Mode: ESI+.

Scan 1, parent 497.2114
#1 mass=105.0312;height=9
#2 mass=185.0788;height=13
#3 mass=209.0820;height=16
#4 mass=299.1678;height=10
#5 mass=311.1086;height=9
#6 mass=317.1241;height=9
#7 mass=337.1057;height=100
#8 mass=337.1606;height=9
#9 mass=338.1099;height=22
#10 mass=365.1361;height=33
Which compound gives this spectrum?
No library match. Formula: undetermined. Observed at 1.0 min.

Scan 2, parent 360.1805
#1 mass=105.0338;height=17 = C7H5O+
#2 mass=106.0359;height=8
#3 mass=144.1108;height=4
#4 mass=163.0759;height=100 = C10H11O2+
#5 mass=164.0781;height=16
#6 mass=167.0267;height=3
#7 mass=183.1001;height=3
#8 mass=199.0592;height=5 = C9H11O5+
#9 mass=250.1033;height=3
#10 mass=320.0957;height=3
What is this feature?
The ion is C20H26NO5+. A better scan would help confirm this. Observed at 1.4 min.

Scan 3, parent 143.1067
#1 mass=83.0480;height=11
#2 mass=84.0483;height=9
#3 mass=84.9583;height=8
#4 mass=85.0636;height=17
#5 mass=97.1020;height=24 = C7H13+
#6 mass=107.0849;height=26 = C8H11+
#7 mass=125.0618;height=9
#8 mass=125.0952;height=81 = C8H13O+
#9 mass=126.0959;height=9
#10 mass=143.1058;height=100 = C8H15O2+ precursor
Best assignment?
C8H15O2+; most likely C8H14O2 as [M+H]+. No structure assigned. Class: Lactones. A better scan would help confirm this. Observed at 0.8 min.
Possible structures for C8H14O2 [M+H]+ (probability): 0.26 CCCC1CCCC(=O)O1; 0.07 gamma-Octanolactone, CCCCC1CCC(=O)O1; 0.05 6,7-dimethyloxepan-2-one, CC1CCCC(=O)OC1C; 0.62 not listed

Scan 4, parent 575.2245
#1 mass=149.0616;height=11
#2 mass=168.1075;height=13
#3 mass=200.1035;height=11
#4 mass=247.0509;height=12
#5 mass=261.1089;height=50 = C13H18NaO4+
#6 mass=262.1224;height=12
#7 mass=337.1048;height=63 = C18H18NaO5+
#8 mass=338.1085;height=17
#9 mass=365.1347;height=100 = C20H22NaO5+
#10 mass=366.1391;height=41
Best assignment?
C31H36NaO9+; most likely C31H36O9 as [M+Na]+. No structure assigned. A better scan would help confirm this. Observed at 1.0 min.

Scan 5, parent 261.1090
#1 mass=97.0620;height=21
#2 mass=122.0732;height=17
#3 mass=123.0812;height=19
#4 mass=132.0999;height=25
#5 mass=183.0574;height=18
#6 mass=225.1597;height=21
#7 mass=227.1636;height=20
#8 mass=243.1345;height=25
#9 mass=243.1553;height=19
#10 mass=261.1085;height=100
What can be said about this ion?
Tentative composition C13H18NaO4+. This ion alone may not settle the call. Much of the strong signal is not assigned to this ion. Observed at 0.9 min.

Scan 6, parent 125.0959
#1 mass=78.9294;height=63
#2 mass=81.0736;height=50
#3 mass=97.0647;height=62 = C6H9O+
#4 mass=107.0859;height=100 = C8H11+
#5 mass=125.0948;height=77 = C8H13O+ precursor
What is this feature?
C8H13O+; most likely C8H12O as [M+H]+. No structure assigned. Observed at 1.0 min.
Possible structures for C8H12O [M+H]+ (probability): 0.04 4,5-dimethylcyclohex-2-en-1-one, CC1C=CC(=O)CC1C; 0.03 2,4,5,6,7,7a-hexahydro-1-benzofuran, C1=C2CCCCC2OC1; 0.03 1-ethenyl-2-methylcyclopent-2-en-1-ol, C=CC1(O)CCC=C1C; 0.90 not listed

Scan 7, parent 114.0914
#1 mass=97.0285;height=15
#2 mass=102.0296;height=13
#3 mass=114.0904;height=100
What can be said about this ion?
The ion is C6H12NO+. A better scan would help confirm this. Observed at 1.0 min.

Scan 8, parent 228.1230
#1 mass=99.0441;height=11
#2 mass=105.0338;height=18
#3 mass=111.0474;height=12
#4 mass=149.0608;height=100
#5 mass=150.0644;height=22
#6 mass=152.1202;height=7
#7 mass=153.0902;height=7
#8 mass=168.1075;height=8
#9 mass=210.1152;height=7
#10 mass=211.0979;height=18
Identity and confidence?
The ion is C11H18NO4+. Observed at 1.0 min.

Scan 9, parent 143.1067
#1 mass=84.9582;height=6
#2 mass=85.0648;height=5 = C5H9O+
#3 mass=95.0843;height=4
#4 mass=97.1015;height=11 = C7H13+
#5 mass=107.0857;height=22 = C8H11+
#6 mass=108.0916;height=3
#7 mass=115.0566;height=4
#8 mass=125.0969;height=39 = C8H13O+
#9 mass=126.0994;height=5
#10 mass=143.1073;height=100 = C8H15O2+ precursor
What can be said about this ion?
C8H15O2+; most likely C8H14O2 as [M+H]+. No structure assigned. A better scan would help confirm this. Observed at 1.3 min.
Possible structures for C8H14O2 [M+H]+ (probability): 0.09 gamma-Octanolactone, CCCCC1CCC(=O)O1; 0.04 3,6-Octanedione, CCC(=O)CCC(=O)CC; 0.03 6-methylheptane-2,5-dione, CC(=O)CCC(=O)C(C)C; 0.03 3-methylheptane-2,6-dione, CC(=O)CCC(C)C(C)=O; 0.03 2,5-Octanedione, CCCC(=O)CCC(C)=O; 0.78 not listed

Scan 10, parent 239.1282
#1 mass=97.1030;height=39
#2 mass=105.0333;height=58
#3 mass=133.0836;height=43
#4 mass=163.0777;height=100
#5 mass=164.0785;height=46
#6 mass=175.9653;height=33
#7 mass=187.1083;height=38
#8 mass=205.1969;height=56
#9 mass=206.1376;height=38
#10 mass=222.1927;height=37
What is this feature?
The ion is C13H19O4+. A better scan would help confirm this. Much of the strong signal is not assigned to this ion. Observed at 0.9 min.

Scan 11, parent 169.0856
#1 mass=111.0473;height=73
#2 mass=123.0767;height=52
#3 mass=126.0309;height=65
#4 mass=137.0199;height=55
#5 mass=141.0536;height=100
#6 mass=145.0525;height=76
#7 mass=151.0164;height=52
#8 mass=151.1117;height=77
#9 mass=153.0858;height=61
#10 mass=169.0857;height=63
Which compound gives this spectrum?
Tentative composition C9H13O3+. A better scan would help confirm this. Much of the strong signal is not assigned to this ion. Observed at 1.1 min.

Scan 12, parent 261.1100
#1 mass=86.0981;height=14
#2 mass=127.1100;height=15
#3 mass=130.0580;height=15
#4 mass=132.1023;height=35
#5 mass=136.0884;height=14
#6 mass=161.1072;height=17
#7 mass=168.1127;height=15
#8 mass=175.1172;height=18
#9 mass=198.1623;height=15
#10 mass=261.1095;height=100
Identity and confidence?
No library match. Formula: undetermined. By mass alone: 168.1127 C8H14N3O+, 132.1023 C6H14NO2+. Observed at 1.5 min.

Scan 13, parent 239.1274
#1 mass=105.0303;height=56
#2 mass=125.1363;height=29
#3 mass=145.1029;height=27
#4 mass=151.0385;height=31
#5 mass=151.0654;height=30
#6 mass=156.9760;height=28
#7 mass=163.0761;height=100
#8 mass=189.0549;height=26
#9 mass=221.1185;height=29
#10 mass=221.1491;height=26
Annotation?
The ion is C13H19O4+. A better scan would help confirm this. Much of the strong signal is not assigned to this ion. Observed at 1.5 min.

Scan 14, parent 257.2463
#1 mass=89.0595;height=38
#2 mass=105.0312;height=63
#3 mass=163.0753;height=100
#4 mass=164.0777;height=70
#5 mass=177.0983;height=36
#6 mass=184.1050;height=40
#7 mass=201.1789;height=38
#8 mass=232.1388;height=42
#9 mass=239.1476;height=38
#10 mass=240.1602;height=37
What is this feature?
Tentative composition C16H33O2+. A better scan would help confirm this. Much of the strong signal is not assigned to this ion. Observed at 1.3 min.

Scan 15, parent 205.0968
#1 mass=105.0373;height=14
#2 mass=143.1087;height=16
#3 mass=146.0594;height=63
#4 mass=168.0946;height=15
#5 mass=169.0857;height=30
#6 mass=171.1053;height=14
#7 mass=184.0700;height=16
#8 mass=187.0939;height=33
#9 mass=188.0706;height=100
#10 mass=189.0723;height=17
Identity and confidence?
C11H13N2O2+; most likely C11H12N2O2 as [M+H]+. No structure assigned. Much of the strong signal is not assigned to this ion. Observed at 1.5 min.

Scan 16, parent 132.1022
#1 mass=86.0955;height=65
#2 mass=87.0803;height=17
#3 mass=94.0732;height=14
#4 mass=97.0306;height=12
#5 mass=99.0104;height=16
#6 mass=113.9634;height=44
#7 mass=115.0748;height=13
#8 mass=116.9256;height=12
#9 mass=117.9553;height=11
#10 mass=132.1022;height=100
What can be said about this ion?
C6H14NO2+; most likely C6H13NO2 as [M+H]+. No structure assigned. Observed at 1.5 min.

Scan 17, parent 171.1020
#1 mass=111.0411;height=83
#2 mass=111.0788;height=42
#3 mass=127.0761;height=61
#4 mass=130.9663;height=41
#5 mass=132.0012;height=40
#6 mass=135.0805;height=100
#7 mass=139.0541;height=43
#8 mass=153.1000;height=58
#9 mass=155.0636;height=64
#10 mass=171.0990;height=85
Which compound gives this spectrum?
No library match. Formula: undetermined. Precursor loses 2 H2O to 135.0805. By mass alone: 127.0761 C7H11O2+. Observed at 1.1 min.

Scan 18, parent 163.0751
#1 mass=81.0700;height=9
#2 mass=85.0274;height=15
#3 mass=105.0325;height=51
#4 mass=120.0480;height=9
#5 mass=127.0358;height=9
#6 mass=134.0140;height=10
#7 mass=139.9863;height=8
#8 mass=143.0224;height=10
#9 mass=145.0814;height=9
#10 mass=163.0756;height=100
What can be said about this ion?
Tentative composition C10H11O2+. Observed at 0.9 min.

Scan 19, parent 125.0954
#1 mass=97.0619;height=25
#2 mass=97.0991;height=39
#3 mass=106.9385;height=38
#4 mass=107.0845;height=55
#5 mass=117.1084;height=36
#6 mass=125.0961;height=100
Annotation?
Tentative composition C8H13O+. A better scan would help confirm this. Observed at 1.5 min.

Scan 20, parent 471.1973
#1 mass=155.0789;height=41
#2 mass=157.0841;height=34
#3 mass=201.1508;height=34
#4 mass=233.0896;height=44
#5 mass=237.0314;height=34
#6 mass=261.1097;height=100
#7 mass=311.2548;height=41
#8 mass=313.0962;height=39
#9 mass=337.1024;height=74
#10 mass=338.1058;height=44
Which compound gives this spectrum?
Tentative composition C24H32NaO8+. A better scan would help confirm this. Much of the strong signal is not assigned to this ion. Observed at 1.2 min.

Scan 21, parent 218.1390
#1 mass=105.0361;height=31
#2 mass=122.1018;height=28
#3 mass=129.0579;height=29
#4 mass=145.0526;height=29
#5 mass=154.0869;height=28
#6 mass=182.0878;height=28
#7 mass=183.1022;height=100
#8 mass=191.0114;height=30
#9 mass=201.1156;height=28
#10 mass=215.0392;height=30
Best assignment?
The ion is C10H20NO4+. Much of the strong signal is not assigned to this ion. Observed at 1.0 min.

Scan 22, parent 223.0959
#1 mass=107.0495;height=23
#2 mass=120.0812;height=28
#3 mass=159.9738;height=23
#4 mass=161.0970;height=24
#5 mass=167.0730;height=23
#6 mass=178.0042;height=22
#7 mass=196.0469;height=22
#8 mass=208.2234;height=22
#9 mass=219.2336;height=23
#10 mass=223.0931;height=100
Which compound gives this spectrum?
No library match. Formula: undetermined. By mass alone: 120.0812 C8H10N+, 107.0495 C7H7O+. Commonly read as 120.0812 (phenylalanine immonium), though other structures fit. Observed at 1.2 min.

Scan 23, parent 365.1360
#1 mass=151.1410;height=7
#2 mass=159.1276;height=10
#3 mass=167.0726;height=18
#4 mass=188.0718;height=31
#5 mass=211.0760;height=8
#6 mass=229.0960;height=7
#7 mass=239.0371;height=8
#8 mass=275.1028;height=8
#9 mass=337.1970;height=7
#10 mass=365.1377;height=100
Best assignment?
The ion is C20H22NaO5+. This ion alone may not settle the call. Observed at 1.4 min.

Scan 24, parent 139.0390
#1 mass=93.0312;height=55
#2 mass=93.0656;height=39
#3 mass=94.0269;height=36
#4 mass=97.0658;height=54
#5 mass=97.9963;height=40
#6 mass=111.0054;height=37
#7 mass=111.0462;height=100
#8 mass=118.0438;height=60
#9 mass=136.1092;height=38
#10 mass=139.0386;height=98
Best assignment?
C7H7O3+; most likely C7H6O3 as [M+H]+. No structure assigned. Much of the strong signal is not assigned to this ion. Observed at 1.3 min.

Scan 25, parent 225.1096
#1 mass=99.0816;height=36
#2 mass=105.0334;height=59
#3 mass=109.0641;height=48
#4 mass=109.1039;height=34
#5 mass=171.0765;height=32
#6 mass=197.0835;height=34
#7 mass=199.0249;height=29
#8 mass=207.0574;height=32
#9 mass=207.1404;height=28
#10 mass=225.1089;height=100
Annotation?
Tentative composition C10H18NaO4+. A better scan would help confirm this. Much of the strong signal is not assigned to this ion. Observed at 1.1 min.

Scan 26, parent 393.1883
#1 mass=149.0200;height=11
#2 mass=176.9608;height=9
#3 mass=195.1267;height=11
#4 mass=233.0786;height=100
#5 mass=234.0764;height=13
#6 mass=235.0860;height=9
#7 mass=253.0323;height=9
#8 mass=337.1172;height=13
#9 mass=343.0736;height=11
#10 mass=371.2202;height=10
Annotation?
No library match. Formula: undetermined. Observed at 1.4 min.

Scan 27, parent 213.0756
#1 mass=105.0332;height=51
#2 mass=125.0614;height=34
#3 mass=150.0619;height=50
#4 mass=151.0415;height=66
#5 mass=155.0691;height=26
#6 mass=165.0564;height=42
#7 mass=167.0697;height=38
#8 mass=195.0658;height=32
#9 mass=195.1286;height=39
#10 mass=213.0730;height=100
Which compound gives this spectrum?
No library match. Formula: undetermined. Precursor loses CH2O2 to 167.0697. Observed at 1.4 min.

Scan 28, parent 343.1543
#1 mass=105.0337;height=22 = C7H5O+
#2 mass=106.0391;height=7
#3 mass=151.9683;height=7
#4 mass=162.9899;height=6
#5 mass=163.0764;height=100 = C10H11O2+
#6 mass=164.0787;height=19
#7 mass=181.0887;height=7
#8 mass=182.0878;height=7
#9 mass=307.1838;height=7
#10 mass=309.2036;height=7
Identity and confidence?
Likely Di(propylene glycol) dibenzoate, CC(COCC(C)OC(=O)c1ccccc1)OC(=O)c1ccccc1 or a close isomer (C20H22O5, [M+H]+). Observed at 0.9 min.
Possible structures for C20H22O5 [M+H]+ (probability): 0.43 Di(propylene glycol) dibenzoate, CC(COCC(C)OC(=O)c1ccccc1)OC(=O)c1ccccc1; 0.06 2-(2-benzoyloxypropoxy)propyl benzoate, CC(COC(=O)c1ccccc1)OCC(C)OC(=O)c1ccccc1; 0.05 3-(3-benzoyloxypropoxy)propyl benzoate, O=C(OCCCOCCCOC(=O)c1ccccc1)c1ccccc1; 0.46 not listed

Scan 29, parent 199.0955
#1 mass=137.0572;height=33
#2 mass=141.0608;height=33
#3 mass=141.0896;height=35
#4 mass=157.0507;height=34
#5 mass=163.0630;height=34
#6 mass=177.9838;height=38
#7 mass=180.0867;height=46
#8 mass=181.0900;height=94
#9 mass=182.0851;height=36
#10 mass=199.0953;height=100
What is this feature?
Tentative composition C10H15O4+. A better scan would help confirm this. Much of the strong signal is not assigned to this ion. Observed at 1.0 min.

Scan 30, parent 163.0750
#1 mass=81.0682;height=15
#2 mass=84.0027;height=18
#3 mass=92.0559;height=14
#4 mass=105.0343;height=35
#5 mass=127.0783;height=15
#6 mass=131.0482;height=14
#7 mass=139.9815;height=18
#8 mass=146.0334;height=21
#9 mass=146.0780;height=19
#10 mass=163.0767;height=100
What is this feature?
The ion is C10H11O2+. A better scan would help confirm this. Observed at 1.5 min.

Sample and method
Sample origin: Homo sapiens
Acquired on: maXis
Preparation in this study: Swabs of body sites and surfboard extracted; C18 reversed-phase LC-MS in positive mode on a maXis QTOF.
This injection: method: C18 reversed phase, positive mode, maXis; material: skin swab: Naval
Dataset: Surferbiome Ireland
